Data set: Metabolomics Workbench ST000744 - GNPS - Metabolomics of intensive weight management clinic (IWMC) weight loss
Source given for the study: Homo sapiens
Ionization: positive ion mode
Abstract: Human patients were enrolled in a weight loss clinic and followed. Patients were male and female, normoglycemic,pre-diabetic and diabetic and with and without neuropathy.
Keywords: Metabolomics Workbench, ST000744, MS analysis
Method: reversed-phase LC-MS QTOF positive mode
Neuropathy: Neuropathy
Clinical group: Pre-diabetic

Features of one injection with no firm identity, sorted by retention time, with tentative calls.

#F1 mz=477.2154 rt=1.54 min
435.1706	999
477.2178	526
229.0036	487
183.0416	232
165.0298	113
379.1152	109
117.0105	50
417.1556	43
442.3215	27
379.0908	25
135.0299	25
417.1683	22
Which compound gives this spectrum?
Ion formula probably C22H39O7P2+. Estimated probability 0.74.
Assigned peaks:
- 477.2178 C22H39O7P2+ (precursor)
- 435.1706 C19H33O7P2+ loss of C3H6

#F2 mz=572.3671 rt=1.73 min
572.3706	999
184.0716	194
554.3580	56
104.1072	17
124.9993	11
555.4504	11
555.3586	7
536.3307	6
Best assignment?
Ion formula probably C28H56NNaO7P+. This scan alone may not settle the call.

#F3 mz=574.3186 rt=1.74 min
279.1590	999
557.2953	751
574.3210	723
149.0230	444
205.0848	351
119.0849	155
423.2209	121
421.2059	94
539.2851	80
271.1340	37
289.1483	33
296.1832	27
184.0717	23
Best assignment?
By mass alone: 119.0849 C9H11+. No formula scored well. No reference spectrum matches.

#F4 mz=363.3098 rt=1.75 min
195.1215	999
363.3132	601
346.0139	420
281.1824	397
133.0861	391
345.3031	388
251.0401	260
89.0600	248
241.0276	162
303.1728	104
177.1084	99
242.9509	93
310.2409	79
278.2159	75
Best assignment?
By mass alone: 133.0861 C6H13O3+, 89.0600 C4H9O2+. Commonly read as 133.0861 (polyethylene glycol unit), 89.0600 (polyethylene glycol unit), though other structures fit. No formula scored well. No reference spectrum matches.

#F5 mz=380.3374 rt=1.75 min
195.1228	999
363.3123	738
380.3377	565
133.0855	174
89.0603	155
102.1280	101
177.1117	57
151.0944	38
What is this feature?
Likely 3,6,9,12-Tetraoxatetracosan-1-ol, CCCCCCCCCCCCOCCOCCOCCOCCO or a close isomer (C20H42O5, [M+NH4]+). Class: Organooxygen compounds. Estimated probability 0.79.
Ranked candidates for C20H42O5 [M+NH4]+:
- 3,6,9,12-Tetraoxatetracosan-1-ol, CCCCCCCCCCCCOCCOCCOCCOCCO: 0.79
- 2-[2-[2-[2-(3-methylundecoxy)ethoxy]ethoxy]ethoxy]ethanol, CCCCCCCCC(C)CCOCCOCCOCCOCCO: 0.04
- other: 0.17
Assigned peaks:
- 380.3377 C20H46NO5+ (precursor)
- 195.1228 C8H19O5+

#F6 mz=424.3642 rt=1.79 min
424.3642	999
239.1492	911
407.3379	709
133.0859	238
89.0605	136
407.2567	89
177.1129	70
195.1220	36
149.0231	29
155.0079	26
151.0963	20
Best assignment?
Likely Laureth-5, CCCCCCCCCCCCOCCOCCOCCOCCOCCO or a close isomer (C22H46O6, [M+NH4]+). Class: Organooxygen compounds. Estimated probability 0.78.
Ranked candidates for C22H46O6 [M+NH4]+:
- Laureth-5, CCCCCCCCCCCCOCCOCCOCCOCCOCCO: 0.78
- CCCCCCCCCCC(C)OCCOCCOCCOCCOCCO: 0.04
- other: 0.18
Assigned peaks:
- 424.3642 C22H50NO6+ (precursor)
- 407.3379 C22H47O6+ loss of NH3
- 239.1492 C10H23O6+

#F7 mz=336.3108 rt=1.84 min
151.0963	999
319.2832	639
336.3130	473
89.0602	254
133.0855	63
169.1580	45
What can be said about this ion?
Likely Triethylene Glycol Monododecyl Ether, CCCCCCCCCCCCOCCOCCOCCO or a close isomer (C18H38O4, [M+NH4]+). Class: Organooxygen compounds. Estimated probability 0.80.
Ranked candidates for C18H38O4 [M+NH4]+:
- Triethylene Glycol Monododecyl Ether, CCCCCCCCCCCCOCCOCCOCCO: 0.80
- 2-[2-[2-(10-methylundecoxy)ethoxy]ethoxy]ethanol, CC(C)CCCCCCCCCOCCOCCOCCO: 0.03
- other: 0.17
Assigned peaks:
- 336.3130 C18H42NO4+ (precursor)
- 319.2832 C18H39O4+ loss of NH3
- 169.1580 C11H21O+
- 151.0963 C6H15O4+

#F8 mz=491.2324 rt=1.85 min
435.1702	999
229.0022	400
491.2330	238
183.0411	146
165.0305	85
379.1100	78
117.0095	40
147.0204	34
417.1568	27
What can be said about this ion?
Ion formula probably C23H41O7P2+. Estimated probability 0.59.
Assigned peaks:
- 491.2330 C23H41O7P2+ (precursor)
- 435.1702 C19H33O7P2+ loss of C4H8
- 229.0022 C5H11O6P2+
- 165.0305 C5H10O4P+

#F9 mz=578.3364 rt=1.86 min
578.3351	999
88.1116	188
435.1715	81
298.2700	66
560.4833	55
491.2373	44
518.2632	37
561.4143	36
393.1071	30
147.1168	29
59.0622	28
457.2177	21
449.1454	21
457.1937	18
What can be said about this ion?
By mass alone: 147.1168 C11H15+, 88.1116 C5H14N+. No formula scored well. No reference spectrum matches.

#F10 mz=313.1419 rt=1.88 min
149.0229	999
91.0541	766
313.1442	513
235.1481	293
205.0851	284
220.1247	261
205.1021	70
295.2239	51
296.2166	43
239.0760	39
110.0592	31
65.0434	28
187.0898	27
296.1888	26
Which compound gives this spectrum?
Likely Benzyl butyl phthalate, CCCCOC(=O)c1ccccc1C(=O)OCc1ccccc1 or a close isomer (C19H20O4, [M+H]+). Class: Benzene and substituted derivatives. Estimated probability 0.78.
Ranked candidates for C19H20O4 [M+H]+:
- Benzyl butyl phthalate, CCCCOC(=O)c1ccccc1C(=O)OCc1ccccc1: 0.43
- other: 0.57
Assigned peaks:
- 313.1442 C19H21O4+ (precursor)
- 235.1481 C18H19+ loss of CH2O4
- 220.1247 C17H16+•
- 205.0851 C12H13O3+
- 149.0229 C8H5O3+
- 91.0541 C7H7+

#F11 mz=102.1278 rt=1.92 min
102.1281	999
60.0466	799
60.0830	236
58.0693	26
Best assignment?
Ion formula probably C6H16N+.

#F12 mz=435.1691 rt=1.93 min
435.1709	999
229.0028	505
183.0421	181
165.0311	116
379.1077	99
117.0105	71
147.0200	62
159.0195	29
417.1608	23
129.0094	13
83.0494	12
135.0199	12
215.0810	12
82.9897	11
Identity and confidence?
C19H33O7P2+; most likely C19H32O7P2 as [M+H]+. No structure assigned. Estimated probability 0.81.
Ranked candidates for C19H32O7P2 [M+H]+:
- CC(C)(C)c1ccc(OP2OCC(CO)(COP(O)O)CO2)c(C(C)(C)C)c1 (in silico): 0.18
- other: 0.82
Assigned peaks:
- 435.1709 C19H33O7P2+ (precursor)
- 379.1077 C15H25O7P2+ loss of C4H8
- 229.0028 C5H11O6P2+
- 165.0311 C5H10O4P+
- 159.0195 C6H8O3P+
- 147.0200 C5H8O3P+

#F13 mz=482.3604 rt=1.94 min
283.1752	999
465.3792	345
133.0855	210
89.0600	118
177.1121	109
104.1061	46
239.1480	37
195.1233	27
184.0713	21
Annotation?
Ion formula probably C24H53NO6P+.

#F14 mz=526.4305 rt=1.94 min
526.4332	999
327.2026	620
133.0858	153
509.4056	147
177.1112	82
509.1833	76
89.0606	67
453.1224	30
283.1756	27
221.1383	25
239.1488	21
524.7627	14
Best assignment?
Ion formula probably C27H60NO8+. This scan alone may not settle the call.

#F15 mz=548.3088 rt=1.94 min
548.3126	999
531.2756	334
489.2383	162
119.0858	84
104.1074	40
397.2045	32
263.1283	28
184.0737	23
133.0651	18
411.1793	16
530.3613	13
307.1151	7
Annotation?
By mass alone: 119.0858 C9H11+, 104.1074 C5H14NO+. No formula scored well. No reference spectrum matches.
